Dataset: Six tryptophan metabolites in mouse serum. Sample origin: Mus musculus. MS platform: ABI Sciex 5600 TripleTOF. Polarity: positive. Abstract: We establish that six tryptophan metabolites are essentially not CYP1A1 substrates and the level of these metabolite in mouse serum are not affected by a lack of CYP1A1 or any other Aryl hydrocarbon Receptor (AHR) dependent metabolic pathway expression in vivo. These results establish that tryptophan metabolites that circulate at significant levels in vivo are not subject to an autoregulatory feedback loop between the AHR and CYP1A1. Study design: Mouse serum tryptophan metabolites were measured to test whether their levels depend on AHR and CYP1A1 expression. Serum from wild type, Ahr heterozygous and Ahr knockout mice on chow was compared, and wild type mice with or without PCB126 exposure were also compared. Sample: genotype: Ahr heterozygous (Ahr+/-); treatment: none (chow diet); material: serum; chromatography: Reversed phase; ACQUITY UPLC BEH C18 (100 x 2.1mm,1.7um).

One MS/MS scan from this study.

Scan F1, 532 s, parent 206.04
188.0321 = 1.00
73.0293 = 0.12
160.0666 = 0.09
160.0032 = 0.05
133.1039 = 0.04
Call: Likely inorganic or metal-containing ion. A better scan would help confirm this. Confidence 0.78.
